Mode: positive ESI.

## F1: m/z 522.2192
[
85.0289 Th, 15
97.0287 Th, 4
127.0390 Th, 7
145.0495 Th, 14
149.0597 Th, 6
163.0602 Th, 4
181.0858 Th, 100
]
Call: [M+NH4]+ of C22H32O13; a weak lead is C=CCc1cc(OC)c(OC2OC(CO)C(O)C(O)C2O)c(OC2OC(CO)C(O)C(O)C2O)c1 or something close to it. Estimated probability 0.51. tR 4.2 min.
Peaks:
- m/z 181.0858 C10H13O3+
- m/z 149.0597 C9H9O2+
- m/z 145.0495 C6H9O4+
- m/z 127.0390 C6H7O3+
- m/z 85.0289 C4H5O2+

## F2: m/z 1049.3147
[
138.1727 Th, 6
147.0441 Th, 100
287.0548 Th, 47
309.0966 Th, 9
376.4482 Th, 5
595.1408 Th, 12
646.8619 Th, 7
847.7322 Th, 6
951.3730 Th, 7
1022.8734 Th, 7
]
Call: [M+H]+ of C48H56O26; a weak lead is CC1OC(OCC2OC(Oc3c(-c4ccc(O)c(O)c4)oc4cc(OC5OC(C)C(O)C(O)C5O)cc(O)c4c3=O)C(OC3OC(C)C(O)C(O)C3O)C(O)C2OC(=O)C=Cc2ccc(O)cc2)C(O)C(O)C1O or something close to it. A better scan would help confirm this. Estimated probability 0.52. tR 4.5 min.
Possible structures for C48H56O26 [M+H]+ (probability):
- 6% CC1OC(OCC2OC(Oc3c(-c4ccc(O)c(O)c4)oc4cc(OC5OC(C)C(O)C(O)C5O)cc(O)c4c3=O)C(OC3OC(C)C(O)C(O)C3O)C(O)C2OC(=O)C=Cc2ccc(O)cc2)C(O)C(O)C1O
- 3% CC1OC(OCC2OC(Oc3c(-c4ccc(O)c(O)c4)oc4cc(OC5OC(C)C(O)C(O)C5O)cc(O)c4c3=O)C(OC3OC(C)C(O)C(O)C3O)C(OC(=O)C=Cc3ccc(O)cc3)C2O)C(O)C(O)C1O
- 3% CC1OC(OC2C(O)C(C)OC(OCC3OC(OC4C(C)OC(Oc5cc(O)c6c(=O)c(O)c(-c7ccc(O)c(O)c7)oc6c5)C(O)C4O)C(O)C(O)C3OC(=O)C=Cc3ccc(O)cc3)C2O)C(O)C(O)C1O
- 88% none of these
Peaks:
- m/z 309.0966 C15H17O7+
- m/z 287.0548 C15H11O6+
- m/z 147.0441 C9H7O2+

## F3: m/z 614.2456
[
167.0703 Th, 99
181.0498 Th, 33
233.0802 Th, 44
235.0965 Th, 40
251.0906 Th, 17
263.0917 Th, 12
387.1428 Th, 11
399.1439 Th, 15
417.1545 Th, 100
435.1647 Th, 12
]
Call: [M+NH4]+ of C28H36O14; a weak lead is COc1cc(C(=O)C2COC(c3cc(OC)c(OC4OC(CO)C(O)C(O)C4O)c(OC)c3)C2CO)cc(OC)c1O or something close to it. Likely class: Lignan glycosides. Estimated probability 0.51. tR 4.4 min.
Peaks:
- m/z 435.1647 C22H27O9+
- m/z 417.1545 C22H25O8+
- m/z 387.1428 C21H23O7+
- m/z 263.0917 C14H15O5+
- m/z 251.0906 C13H15O5+
- m/z 235.0965 C13H15O4+
- m/z 233.0802 C13H13O4+
- m/z 181.0498 C9H9O4+
- m/z 167.0703 C9H11O3+

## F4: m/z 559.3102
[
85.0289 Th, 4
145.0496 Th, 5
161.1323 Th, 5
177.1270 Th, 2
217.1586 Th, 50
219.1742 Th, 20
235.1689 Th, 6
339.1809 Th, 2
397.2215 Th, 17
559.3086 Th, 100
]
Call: Ion formula probably C26H48NaO11+. A better scan would help confirm this. Estimated probability 0.78. tR 4.6 min.
Peaks:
- m/z 559.3086 precursor
- m/z 235.1689 C15H23O2+
- m/z 219.1742 C15H23O+
- m/z 217.1586 C15H21O+
- m/z 177.1270 C12H17O+
- m/z 161.1323 C12H17+
- m/z 145.0496 C6H9O4+
- m/z 85.0289 C4H5O2+

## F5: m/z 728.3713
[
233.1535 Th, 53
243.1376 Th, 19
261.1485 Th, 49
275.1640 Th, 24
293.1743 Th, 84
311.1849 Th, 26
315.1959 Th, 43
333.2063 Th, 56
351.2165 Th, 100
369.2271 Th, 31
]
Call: C32H58NO17+; most likely C32H54O17 as [M+NH4]+. No structure assigned. A better scan would help confirm this. Estimated probability 0.70. tR 4.5 min.
Possible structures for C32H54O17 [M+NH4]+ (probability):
- 12% Atractyloside H, C=C1C(O)C(OC2OC(COC3OCC(O)(CO)C3O)C(O)C(O)C2O)CC2(C)CCC(C(C)(C)OC3OC(CO)C(O)C(O)C3O)CC12
- 88% none of these
Peaks:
- m/z 369.2271 C20H33O6+
- m/z 351.2165 C20H31O5+
- m/z 333.2063 C20H29O4+
- m/z 315.1959 C20H27O3+
- m/z 311.1849 C17H27O5+
- m/z 293.1743 C17H25O4+
- m/z 275.1640 C17H23O3+
- m/z 261.1485 C16H21O3+
- m/z 243.1376 C16H19O2+
- m/z 233.1535 C15H21O2+

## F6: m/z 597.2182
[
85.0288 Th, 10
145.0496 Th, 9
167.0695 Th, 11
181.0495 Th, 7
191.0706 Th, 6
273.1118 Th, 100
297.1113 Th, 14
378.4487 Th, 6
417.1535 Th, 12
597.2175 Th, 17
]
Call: C28H37O14+; most likely C28H36O14 as [M+H]+. No structure assigned. Estimated probability 0.74. tR 4.5 min.
Peaks:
- m/z 597.2175 precursor
- m/z 417.1535 C22H25O8+
- m/z 297.1113 C18H17O4+
- m/z 273.1118 C16H17O4+
- m/z 191.0706 C11H11O3+
- m/z 181.0495 C9H9O4+
- m/z 167.0695 C9H11O3+
- m/z 145.0496 C6H9O4+
- m/z 85.0288 C4H5O2+

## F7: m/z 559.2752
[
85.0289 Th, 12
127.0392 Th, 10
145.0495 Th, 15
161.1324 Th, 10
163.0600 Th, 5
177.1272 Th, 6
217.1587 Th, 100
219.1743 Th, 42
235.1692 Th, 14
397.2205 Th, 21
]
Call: Ion formula probably C27H43O12+. Estimated probability 0.83. tR 4.6 min.
Peaks:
- m/z 235.1692 C15H23O2+
- m/z 219.1743 C15H23O+
- m/z 217.1587 C15H21O+
- m/z 177.1272 C12H17O+
- m/z 163.0600 C6H11O5+
- m/z 161.1324 C12H17+
- m/z 145.0495 C6H9O4+
- m/z 127.0392 C6H7O3+
- m/z 85.0289 C4H5O2+

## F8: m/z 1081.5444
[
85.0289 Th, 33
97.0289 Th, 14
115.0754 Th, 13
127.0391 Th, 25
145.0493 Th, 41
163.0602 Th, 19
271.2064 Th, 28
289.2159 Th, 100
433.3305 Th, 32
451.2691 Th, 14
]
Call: [M+H-H2O]+ of C51H86O25; a weak lead is CC(CCC1(O)OC2CC3C4CCC5CC(OC6OC(CO)C(OC7OC(CO)C(O)C(O)C7OC7OC(CO)C(O)C(O)C7O)C(O)C6O)C(O)CC5(C)C4CCC3(C)C2C1C)COC1OC(CO)C(O)C(O)C1O or something close to it. Estimated probability 0.51. tR 4.6 min.
Peaks:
- m/z 451.2691 C25H39O7+
- m/z 433.3305 C27H45O4+
- m/z 289.2159 C19H29O2+
- m/z 271.2064 C19H27O+
- m/z 163.0602 C6H11O5+
- m/z 145.0493 C6H9O4+
- m/z 127.0391 C6H7O3+
- m/z 115.0754 C6H11O2+
- m/z 97.0289 C5H5O2+
- m/z 85.0289 C4H5O2+

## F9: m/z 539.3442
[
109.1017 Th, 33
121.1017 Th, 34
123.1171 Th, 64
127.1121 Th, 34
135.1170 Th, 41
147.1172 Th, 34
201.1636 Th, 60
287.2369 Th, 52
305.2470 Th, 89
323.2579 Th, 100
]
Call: Low-mass fragments fit 147.1172 C11H15+, 135.1170 C10H15+, 127.1121 C8H15O+, 123.1171 C9H15+. tR 4.5 min.

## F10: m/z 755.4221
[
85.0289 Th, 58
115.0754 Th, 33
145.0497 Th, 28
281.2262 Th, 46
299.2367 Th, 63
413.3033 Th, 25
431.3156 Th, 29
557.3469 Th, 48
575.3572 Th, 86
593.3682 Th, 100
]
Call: C39H63O14+; most likely C39H62O14 as [M+H]+. No structure assigned. Estimated probability 0.77. tR 4.4 min.
Peaks:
- m/z 593.3682 C33H53O9+
- m/z 575.3572 C33H51O8+
- m/z 557.3469 C33H49O7+
- m/z 431.3156 C27H43O4+
- m/z 299.2367 C21H31O+
- m/z 281.2262 C21H29+
- m/z 145.0497 C6H9O4+
- m/z 115.0754 C6H11O2+
- m/z 85.0289 C4H5O2+

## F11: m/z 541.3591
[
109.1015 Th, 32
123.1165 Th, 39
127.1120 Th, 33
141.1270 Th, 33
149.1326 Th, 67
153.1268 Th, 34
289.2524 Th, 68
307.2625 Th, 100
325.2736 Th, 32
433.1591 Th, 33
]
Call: C26H53O11+; most likely C26H52O11 as [M+H]+. No structure assigned. A better scan would help confirm this. Estimated probability 0.75. tR 4.3 min.
Peaks:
- m/z 289.2524 C20H33O+
- m/z 153.1268 C10H17O+
- m/z 149.1326 C11H17+
- m/z 141.1270 C9H17O+
- m/z 127.1120 C8H15O+
- m/z 123.1165 C9H15+
- m/z 109.1015 C8H13+

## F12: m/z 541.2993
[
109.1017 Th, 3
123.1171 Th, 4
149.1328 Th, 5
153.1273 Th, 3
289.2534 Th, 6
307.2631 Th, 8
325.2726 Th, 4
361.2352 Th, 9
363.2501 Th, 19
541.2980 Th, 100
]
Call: C26H46NaO10+; most likely C26H46O10 as [M+Na]+. No structure assigned. A better scan would help confirm this. Estimated probability 0.81. tR 4.4 min.
Peaks:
- m/z 541.2980 precursor
- m/z 363.2501 C20H36NaO4+
- m/z 361.2352 C20H34NaO4+
- m/z 307.2631 C20H35O2+
- m/z 289.2534 C20H33O+
- m/z 153.1273 C10H17O+
- m/z 149.1328 C11H17+
- m/z 123.1171 C9H15+
- m/z 109.1017 C8H13+

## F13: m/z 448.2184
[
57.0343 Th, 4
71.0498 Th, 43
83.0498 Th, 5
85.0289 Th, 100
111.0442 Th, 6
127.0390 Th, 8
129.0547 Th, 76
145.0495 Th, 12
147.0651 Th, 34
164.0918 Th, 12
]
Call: [M+NH4]+ of C20H30O10; a weak lead is CC1OC(OC2C(O)C(CO)OC(OCCc3ccccc3)C2O)C(O)C(O)C1O or something close to it. Estimated probability 0.52. tR 4.3 min.
Possible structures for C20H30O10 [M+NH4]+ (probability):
- 30% 2-Phenylethyl D-rutinoside, CC1OC(OCC2OC(OCCc3ccccc3)C(O)C(O)C2O)C(O)C(O)C1O
- 5% CC1OC(OC2C(O)C(CO)OC(OCCc3ccccc3)C2O)C(O)C(O)C1O
- 4% CC1OC(OC2C(OCCc3ccccc3)OC(CO)C(O)C2O)C(O)C(O)C1O
- 61% none of these
Peaks:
- m/z 164.0918 C6H14NO4+
- m/z 147.0651 C6H11O4+
- m/z 145.0495 C6H9O4+
- m/z 129.0547 C6H9O3+
- m/z 127.0390 C6H7O3+
- m/z 111.0442 C6H7O2+
- m/z 85.0289 C4H5O2+
- m/z 83.0498 C5H7O+
- m/z 71.0498 C4H7O+
- m/z 57.0343 C3H5O+

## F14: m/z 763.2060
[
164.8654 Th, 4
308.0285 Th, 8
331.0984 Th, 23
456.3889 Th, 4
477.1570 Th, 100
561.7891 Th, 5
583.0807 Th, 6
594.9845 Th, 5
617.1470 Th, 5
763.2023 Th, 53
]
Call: [M+Na]+ of C33H40O19; probably Clitorin, CC1OC(OCC2OC(Oc3c(-c4ccc(O)cc4)oc4cc(O)cc(O)c4c3=O)C(OC3OC(C)C(O)C(O)C3O)C(O)C2O)C(O)C(O)C1O or a near isomer. A better scan would help confirm this. Estimated probability 0.75. tR 4.2 min.
Possible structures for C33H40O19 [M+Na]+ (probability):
- 28% CC1OC(OCC2OC(Oc3c(-c4ccc(O)cc4)oc4cc(O)cc(O)c4c3=O)C(O)C(OC3OC(C)C(O)C(O)C3O)C2O)C(O)C(O)C1O
- 9% Clitorin, CC1OC(OCC2OC(Oc3c(-c4ccc(O)cc4)oc4cc(O)cc(O)c4c3=O)C(OC3OC(C)C(O)C(O)C3O)C(O)C2O)C(O)C(O)C1O
- 6% CC1OC(OC2C(CO)OC(Oc3c(-c4ccc(O)cc4)oc4cc(O)cc(O)c4c3=O)C(O)C2OC2OC(C)C(O)C(O)C2O)C(O)C(O)C1O
- 3% CC1OC(Oc2c(-c3ccc(O)cc3)oc3cc(O)cc(O)c3c2=O)C(OC2OC(CC3OC(CO)C(O)C(O)C3O)C(O)C(O)C2O)C(O)C1O
- 54% none of these
Peaks:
- m/z 763.2023 precursor
- m/z 617.1470 C27H30NaO15+
- m/z 477.1570 C18H30NaO13+

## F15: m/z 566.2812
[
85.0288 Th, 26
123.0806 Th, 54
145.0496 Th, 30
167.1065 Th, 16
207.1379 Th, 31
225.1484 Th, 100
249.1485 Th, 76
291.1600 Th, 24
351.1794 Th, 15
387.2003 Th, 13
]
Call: C25H44NO13+; most likely C25H40O13 as [M+NH4]+. No structure assigned. Estimated probability 0.79. tR 4.2 min.
Peaks:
- m/z 387.2003 C19H31O8+
- m/z 291.1600 C17H23O4+
- m/z 249.1485 C15H21O3+
- m/z 225.1484 C13H21O3+
- m/z 207.1379 C13H19O2+
- m/z 167.1065 C10H15O2+
- m/z 145.0496 C6H9O4+
- m/z 123.0806 C8H11O+
- m/z 85.0288 C4H5O2+

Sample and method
Organism: Agave tequilana
Acquired on: Orbitrap Fusion
Setting: botanical garden, adult live plants
Material: leaf
Data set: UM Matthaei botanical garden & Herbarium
Keywords: Plant peptides
Repository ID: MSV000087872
